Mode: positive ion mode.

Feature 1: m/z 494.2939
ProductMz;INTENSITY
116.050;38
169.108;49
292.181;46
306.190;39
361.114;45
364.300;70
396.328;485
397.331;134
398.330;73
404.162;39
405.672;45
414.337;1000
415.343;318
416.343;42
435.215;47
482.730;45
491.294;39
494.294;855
Ion C27H44NO5S+, likely [M+H]+ of C27H43NO5S; structure open. Confidence 0.76. RT 2.9 min.
Peaks:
494.294 C27H44NO5S+ (precursor)
414.337 C27H44NO2+ (loss of SO3)
396.328 C27H42NO+ (loss of H2O4S)
364.300 C26H38N+

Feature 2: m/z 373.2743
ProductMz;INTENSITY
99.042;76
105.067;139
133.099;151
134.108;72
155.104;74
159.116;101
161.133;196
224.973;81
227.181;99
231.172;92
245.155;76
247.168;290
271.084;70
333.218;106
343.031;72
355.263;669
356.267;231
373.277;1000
Losses from the precursor: H2O to 355.263. Low-mass fragments fit 161.133 C12H17+, 159.116 C12H15+. Formula: undetermined. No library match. RT 3.5 min.

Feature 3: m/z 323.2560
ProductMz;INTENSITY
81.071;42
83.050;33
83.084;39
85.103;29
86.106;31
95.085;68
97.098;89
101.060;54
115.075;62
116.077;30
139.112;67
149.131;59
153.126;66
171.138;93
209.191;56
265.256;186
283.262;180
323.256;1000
Ion formula C20H35O3+; adduct and structure open. A better scan would help confirm this. RT 5.5 min.

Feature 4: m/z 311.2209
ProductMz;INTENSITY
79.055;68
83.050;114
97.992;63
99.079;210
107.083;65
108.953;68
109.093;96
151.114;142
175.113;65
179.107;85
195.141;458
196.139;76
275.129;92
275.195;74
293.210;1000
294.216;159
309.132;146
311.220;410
Ion C18H31O4+, likely [M+H]+ of C18H30O4; structure open. RT 3.3 min.

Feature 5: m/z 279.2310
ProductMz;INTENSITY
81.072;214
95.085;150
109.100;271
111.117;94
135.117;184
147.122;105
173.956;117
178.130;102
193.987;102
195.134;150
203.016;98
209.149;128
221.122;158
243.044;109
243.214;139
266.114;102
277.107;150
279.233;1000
Ion formula C18H31O2+; adduct and structure open. RT 4.7 min.

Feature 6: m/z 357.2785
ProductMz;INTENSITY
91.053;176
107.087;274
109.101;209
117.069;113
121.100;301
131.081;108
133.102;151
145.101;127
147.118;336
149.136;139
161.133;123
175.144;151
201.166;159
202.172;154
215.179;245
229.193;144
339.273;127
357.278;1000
Ion formula C24H37O2+; adduct and structure open. RT 3.8 min.

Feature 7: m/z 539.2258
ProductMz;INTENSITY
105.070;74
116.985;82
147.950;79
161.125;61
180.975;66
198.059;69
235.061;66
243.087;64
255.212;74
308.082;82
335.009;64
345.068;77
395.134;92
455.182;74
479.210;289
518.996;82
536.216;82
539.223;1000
Ion formula C28H36NaO9+; adduct and structure open. Another ion of the same compound would help confirm this. RT 3.2 min.

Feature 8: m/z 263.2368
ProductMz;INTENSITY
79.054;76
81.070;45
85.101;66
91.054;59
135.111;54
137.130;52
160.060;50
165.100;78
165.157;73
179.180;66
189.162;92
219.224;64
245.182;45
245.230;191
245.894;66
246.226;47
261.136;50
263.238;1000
Ion formula probably C18H31O+. RT 5.1 min.

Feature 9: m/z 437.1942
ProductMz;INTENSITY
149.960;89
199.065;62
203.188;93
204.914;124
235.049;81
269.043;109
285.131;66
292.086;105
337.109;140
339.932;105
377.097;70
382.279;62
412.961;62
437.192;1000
Ion formula probably C24H30NaO6+. A better scan would help confirm this. RT 4.0 min.

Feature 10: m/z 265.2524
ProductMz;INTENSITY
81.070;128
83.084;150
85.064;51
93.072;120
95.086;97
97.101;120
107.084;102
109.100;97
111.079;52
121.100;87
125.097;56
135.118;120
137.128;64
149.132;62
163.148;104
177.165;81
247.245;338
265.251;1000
Ion formula C18H33O+; adduct and structure open. RT 5.5 min.

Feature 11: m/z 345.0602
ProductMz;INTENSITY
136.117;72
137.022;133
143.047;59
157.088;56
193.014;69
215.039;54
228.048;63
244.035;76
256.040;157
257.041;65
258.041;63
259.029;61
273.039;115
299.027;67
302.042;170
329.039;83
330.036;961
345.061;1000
Ion formula probably C17H13O8+. Confidence 0.84. RT 3.2 min.
Possible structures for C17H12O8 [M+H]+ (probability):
COc1cc2c(=O)oc3c(OC)c(O)cc4c(=O)oc(c1OC)c2c34, p=0.07
COc1c(-c2ccc(O)c(O)c2)oc2c3oc(c3O)c(OC)c2c1=O, p=0.03
5,3',4'-Trihydroxy-3-methoxy-6,7-methylenedioxyflavone, COc1c(-c2ccc(O)c(O)c2)oc2cc3c(c(O)c2c1=O)OCO3, p=0.03
not listed, p=0.87
Peaks:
345.061 C17H13O8+ (precursor)
330.036 C16H10O8+•
302.042 C15H10O7+•
273.039 C14H9O6+ (loss of C3H4O2)
193.014 C9H5O5+

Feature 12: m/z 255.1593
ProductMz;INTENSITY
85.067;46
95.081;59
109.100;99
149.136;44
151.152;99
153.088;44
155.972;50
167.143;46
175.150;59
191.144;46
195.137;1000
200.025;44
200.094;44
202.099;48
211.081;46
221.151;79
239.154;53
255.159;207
Ion C14H23O4+, likely [M+H]+ of C14H22O4; structure open. Confidence 0.78. RT 3.4 min.
Peaks:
255.159 C14H23O4+ (precursor)
195.137 C12H19O2+ (loss of C2H4O2)
167.143 C11H19O+ (loss of C3H4O3)
109.100 C8H13+

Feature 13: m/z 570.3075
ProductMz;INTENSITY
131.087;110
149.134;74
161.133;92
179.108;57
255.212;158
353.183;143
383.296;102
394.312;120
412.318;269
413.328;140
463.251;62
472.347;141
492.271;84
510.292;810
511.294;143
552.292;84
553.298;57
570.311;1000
Ion C29H48NO8S+, likely [M+H]+ of C29H47NO8S; structure open. RT 3.0 min.

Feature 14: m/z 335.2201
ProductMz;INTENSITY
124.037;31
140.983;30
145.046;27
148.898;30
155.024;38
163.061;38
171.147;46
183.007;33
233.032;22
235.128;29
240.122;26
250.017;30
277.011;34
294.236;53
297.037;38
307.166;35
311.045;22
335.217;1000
Ion formula probably C18H32NaO4+. A better scan would help confirm this. RT 4.1 min.

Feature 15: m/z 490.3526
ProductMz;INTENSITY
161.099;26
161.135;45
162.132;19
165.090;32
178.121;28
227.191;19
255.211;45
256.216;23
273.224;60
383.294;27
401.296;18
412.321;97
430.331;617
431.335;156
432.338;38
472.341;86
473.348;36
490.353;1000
Ion C29H48NO5+, likely [M+H]+ of C29H47NO5; structure open. Class: Steroids and steroid derivatives. Confidence 0.89. RT 3.1 min.
Possible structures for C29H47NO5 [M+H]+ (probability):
CC(=O)OC1CC(CO)CNC12OC1CC3C4CCC5CC(O)CCC5(C)C4CCC3(C)C1C2C (in silico), p=0.15
CC(=O)OC1CCC2(C)C(CCC3C2CCC2(C)C3CC3OC4(NCC(CO)CC4O)C(C)C32)C1 (in silico), p=0.03
not listed, p=0.82
Peaks:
490.353 C29H48NO5+ (precursor)
472.341 C29H46NO4+ (loss of H2O)
430.331 C27H44NO3+ (loss of C2H4O2)
412.321 C27H42NO2+ (loss of C2H6O3)
383.294 C26H39O2+
255.211 C19H27+
165.090 C10H13O2+

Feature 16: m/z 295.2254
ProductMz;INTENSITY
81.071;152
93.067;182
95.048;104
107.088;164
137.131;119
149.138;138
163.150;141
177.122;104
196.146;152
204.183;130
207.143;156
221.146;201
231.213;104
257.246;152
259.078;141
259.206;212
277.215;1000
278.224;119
Losses from the precursor: H2O to 277.215. Tentative formulas, best first: C18H31O3+ (31% of fragment height). The first would be C18H30O3 as [M+H]+. Under C18H31O3+: assigned ions: 277.215 C18H29O2+, 259.206 C18H27O+, 95.048 C6H7O+. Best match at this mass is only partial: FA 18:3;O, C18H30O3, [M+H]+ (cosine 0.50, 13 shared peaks). RT 4.9 min.

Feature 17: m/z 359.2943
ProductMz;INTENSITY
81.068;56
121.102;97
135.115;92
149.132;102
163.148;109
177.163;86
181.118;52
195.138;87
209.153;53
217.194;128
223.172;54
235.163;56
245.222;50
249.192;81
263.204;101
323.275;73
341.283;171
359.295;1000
Ion formula C24H39O2+; adduct and structure open. RT 5.2 min.

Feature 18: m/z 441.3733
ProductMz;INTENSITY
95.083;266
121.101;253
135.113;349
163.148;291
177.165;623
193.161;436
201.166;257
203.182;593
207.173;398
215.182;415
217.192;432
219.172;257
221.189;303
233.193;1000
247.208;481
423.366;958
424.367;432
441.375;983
Ion formula C30H49O2+; adduct and structure open. A better scan would help confirm this. RT 5.6 min.

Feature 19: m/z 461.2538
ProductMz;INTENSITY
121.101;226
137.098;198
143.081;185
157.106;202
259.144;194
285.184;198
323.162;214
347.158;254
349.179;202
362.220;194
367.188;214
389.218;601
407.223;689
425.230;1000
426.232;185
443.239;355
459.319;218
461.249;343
Ion formula probably C26H37O7+. A better scan would help confirm this. Much of the strong signal is not assigned to this ion. RT 3.2 min.

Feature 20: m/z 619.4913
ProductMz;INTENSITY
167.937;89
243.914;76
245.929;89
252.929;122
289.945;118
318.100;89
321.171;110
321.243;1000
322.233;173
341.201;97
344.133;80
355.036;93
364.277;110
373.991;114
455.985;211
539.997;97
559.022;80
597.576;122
Ion formula probably C38H67O6+. A better scan would help confirm this. Confidence 0.79. RT 5.7 min.
Peaks:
321.243 C20H33O3+
321.171 C18H25O5+

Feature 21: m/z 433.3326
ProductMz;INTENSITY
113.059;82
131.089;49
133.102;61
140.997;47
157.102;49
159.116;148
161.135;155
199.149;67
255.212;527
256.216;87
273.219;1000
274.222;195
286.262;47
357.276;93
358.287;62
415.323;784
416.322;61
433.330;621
Ion formula C27H45O4+; adduct and structure open. A better scan would help confirm this. RT 5.3 min.

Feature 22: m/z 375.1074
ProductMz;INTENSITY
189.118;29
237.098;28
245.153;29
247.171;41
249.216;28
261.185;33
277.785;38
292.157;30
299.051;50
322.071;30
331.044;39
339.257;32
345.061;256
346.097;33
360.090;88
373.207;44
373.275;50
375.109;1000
Ion formula C19H19O8+; adduct and structure open. RT 3.0 min.

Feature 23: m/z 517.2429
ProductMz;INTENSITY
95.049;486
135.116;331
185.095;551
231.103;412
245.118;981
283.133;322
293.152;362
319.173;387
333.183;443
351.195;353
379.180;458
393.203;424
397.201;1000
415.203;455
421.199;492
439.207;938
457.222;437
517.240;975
Ion formula probably C28H37O9+. Confidence 0.80. RT 3.2 min.
Peaks:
517.240 C28H37O9+ (precursor)
457.222 C26H33O7+ (loss of C2H4O2)
421.199 C26H29O5+ (loss of C2H8O4)
397.201 C24H29O5+
393.203 C25H29O4+
351.195 C23H27O3+
333.183 C23H25O2+
319.173 C15H27O7+
293.152 C20H21O2+
283.133 C18H19O3+
245.118 C15H17O3+
231.103 C14H15O3+
135.116 C10H15+
95.049 C6H7O+

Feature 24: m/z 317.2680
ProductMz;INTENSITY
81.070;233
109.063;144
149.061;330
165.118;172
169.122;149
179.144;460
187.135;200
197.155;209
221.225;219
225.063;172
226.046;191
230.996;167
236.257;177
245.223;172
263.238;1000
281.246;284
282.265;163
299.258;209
[M+H]+ of C18H36O4; a weak lead is 9,10-Dihydroxystearic acid, CCCCCCCCC(O)C(O)CCCCCCCC(=O)O or something close to it. Much of the strong signal is not assigned to this ion. RT 4.3 min.

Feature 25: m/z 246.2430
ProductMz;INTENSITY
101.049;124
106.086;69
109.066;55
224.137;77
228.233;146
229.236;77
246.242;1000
Ion C14H32NO2+, likely [M+H]+ of C14H31NO2; structure open. RT 3.1 min.
